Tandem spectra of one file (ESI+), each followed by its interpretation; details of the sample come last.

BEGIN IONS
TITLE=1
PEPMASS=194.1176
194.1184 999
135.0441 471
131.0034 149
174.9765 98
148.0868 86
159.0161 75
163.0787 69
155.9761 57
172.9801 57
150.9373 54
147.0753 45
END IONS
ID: Tentative composition C11H16NO2+. Observed at 5.3 min.

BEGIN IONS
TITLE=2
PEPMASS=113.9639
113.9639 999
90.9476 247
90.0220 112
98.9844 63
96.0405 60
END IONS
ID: Reads as iron adduct ion (FeC2H4NO+). A better scan would help confirm this. (p = 0.92). Observed at 5.1 min.

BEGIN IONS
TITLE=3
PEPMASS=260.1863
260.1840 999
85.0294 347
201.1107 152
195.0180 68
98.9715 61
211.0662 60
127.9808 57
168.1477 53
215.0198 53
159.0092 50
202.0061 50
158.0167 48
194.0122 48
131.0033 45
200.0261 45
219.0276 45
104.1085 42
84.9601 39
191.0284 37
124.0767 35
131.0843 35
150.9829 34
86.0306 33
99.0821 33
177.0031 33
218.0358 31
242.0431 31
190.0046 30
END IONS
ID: Tentative composition C13H26NO4+. Observed at 4.3 min.

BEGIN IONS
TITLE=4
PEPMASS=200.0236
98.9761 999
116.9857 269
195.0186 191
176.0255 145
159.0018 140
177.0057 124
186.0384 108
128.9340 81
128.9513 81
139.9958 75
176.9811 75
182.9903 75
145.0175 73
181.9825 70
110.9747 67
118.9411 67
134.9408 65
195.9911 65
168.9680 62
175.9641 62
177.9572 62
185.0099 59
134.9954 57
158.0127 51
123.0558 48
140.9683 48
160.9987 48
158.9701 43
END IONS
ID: Reads as calcium adduct ion (CaC6H10NO4+). A better scan would help confirm this. (p = 0.95). Observed at 4.2 min.

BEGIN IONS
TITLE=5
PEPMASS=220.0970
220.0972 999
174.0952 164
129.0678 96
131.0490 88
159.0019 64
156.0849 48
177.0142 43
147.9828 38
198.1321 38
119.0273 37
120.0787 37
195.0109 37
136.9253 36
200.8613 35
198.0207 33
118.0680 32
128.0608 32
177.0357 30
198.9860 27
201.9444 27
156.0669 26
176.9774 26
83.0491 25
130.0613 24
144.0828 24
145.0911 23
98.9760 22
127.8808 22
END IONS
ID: Ion formula C12H14NO3+; adduct and structure open. Observed at 4.3 min.

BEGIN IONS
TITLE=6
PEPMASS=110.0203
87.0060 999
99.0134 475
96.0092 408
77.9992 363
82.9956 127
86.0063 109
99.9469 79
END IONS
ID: Reads as magnesium adduct ion (MgC2H4N3O+). A better scan would help confirm this. (p = 0.88). Observed at 4.6 min.

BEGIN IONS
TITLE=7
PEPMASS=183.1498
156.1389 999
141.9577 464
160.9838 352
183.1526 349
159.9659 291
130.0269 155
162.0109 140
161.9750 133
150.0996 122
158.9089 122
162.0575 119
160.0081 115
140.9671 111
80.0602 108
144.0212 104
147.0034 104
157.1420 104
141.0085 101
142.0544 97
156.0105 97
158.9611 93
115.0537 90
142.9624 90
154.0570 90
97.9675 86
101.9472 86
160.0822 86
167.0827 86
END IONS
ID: Ion formula C10H19N2O+; adduct and structure open. A better scan would help confirm this. Much of the strong signal is not assigned to this ion. Observed at 5.0 min.

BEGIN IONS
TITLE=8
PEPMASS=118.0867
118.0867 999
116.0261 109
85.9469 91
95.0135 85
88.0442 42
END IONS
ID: Tentative composition C5H12NO2+. Observed at 4.9 min.

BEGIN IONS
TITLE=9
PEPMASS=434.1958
434.1964 999 C18H32N3O7S+ precursor
159.0854 593
287.1411 459 C13H23N2O3S+
305.1511 408 C13H25N2O4S+
179.0499 257 C8H9N3S+•
127.1126 135
359.1613 134 C16H27N2O5S+ (C2H5NO2 lost)
288.1456 125
202.1241 99 C10H20NOS+
233.0568 73 C8H13N2O4S+
162.0222 70 C5H8NO3S+
188.0635 62 C12H12S+•
160.0912 50
308.0880 48 C10H18N3O6S+
145.0568 38
99.0711 38
195.0209 33
432.2089 33
293.0539 32
267.9623 29
355.0670 29
161.0972 28
260.0455 28
285.1095 28
157.1038 27 C9H17S+
358.9385 27
360.1659 27
309.9899 26
END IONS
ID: Likely formula C18H31N3O7S ([M+H]+, ion C18H32N3O7S+). (p = 0.93). Observed at 4.8 min.
Ranked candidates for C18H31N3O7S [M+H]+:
  CCCCCC(=O)CCSCC(NC(=O)CCC(N)C(=O)O)C(=O)NCC(=O)O (in silico) (19%)
  other (81%)

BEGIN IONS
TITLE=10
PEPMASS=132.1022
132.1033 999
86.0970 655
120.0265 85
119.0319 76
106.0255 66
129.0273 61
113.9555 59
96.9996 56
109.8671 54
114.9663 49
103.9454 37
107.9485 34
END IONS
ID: Formula candidates: C6H14NO2+ (score 0.22, explains 25%). Precursor loses CH2O2 to 86.0970. Observed at 5.1 min.

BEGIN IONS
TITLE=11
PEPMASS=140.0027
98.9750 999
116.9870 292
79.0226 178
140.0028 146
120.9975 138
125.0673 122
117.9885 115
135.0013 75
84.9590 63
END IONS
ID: Reads as inorganic or metal-containing ion. (p = 0.80). Observed at 5.0 min.

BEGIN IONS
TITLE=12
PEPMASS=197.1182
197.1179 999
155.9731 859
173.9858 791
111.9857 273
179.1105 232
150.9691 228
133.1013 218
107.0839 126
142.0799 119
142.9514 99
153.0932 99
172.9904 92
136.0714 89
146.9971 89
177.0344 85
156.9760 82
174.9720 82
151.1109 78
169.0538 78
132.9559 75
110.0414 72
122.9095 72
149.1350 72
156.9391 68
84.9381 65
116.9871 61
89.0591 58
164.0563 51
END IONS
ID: Tentative composition C11H17O3+. A better scan would help confirm this. Much of the strong signal is not assigned to this ion. Observed at 4.5 min.

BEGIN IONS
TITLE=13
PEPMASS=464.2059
308.0926 999
139.1118 317 C9H15O+
446.2047 223
179.0489 186
233.0598 131
162.0225 118 C5H8NO3S+
76.0231 117
310.0938 86 C11H20NO7S+
145.0626 67
464.2071 58 C19H34N3O8S+ precursor
298.9266 53
309.0942 53
174.9532 48 CH3O8S+
280.3409 46
245.0593 45
447.2065 44
133.0416 42 C4H9N2OS+
254.1031 40
81.0721 38
317.1828 38
151.0094 37
140.1170 36
235.9981 36
323.8208 36
288.0568 34
171.0831 33
131.0483 32
170.0317 32
END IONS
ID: Likely 4-hydroxynonenal glutathione, CCCCCC(O)C(CC=O)SCC(NC(=O)CCC(N)C(=O)O)C(=O)NCC(=O)O or a close isomer (C19H33N3O8S, [M+H]+). Likely class: Carboxylic acids and derivatives. (p = 0.77). Observed at 4.4 min.
Ranked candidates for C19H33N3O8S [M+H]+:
  GSHNA, CCCCCC1OC(O)CC1SCC(NC(=O)CCC(N)C(=O)O)C(=O)NCC(=O)O (30%)
  4-hydroxynonenal glutathione, CCCCCC(O)C(CC=O)SCC(NC(=O)CCC(N)C(=O)O)C(=O)NCC(=O)O (24%)
  other (46%)

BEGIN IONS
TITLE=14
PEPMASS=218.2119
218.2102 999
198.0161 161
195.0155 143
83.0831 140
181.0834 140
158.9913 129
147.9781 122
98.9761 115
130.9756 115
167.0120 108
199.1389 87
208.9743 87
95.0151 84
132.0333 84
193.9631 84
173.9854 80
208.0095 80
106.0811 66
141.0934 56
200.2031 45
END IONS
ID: Tentative composition C12H28NO2+. A better scan would help confirm this. Observed at 4.9 min.

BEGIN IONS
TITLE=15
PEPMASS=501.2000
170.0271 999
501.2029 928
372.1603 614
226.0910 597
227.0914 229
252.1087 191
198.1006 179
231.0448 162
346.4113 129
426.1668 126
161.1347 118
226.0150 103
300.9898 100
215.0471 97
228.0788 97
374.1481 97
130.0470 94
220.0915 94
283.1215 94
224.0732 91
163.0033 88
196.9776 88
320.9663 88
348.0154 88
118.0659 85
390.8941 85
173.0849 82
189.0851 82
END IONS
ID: Precursor loses C2H5NO2 to 426.1668. Observed at 4.9 min.

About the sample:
Sample origin: Mus musculus
MS platform: maXis
Sample: health: autism spectrum disorder model
Study: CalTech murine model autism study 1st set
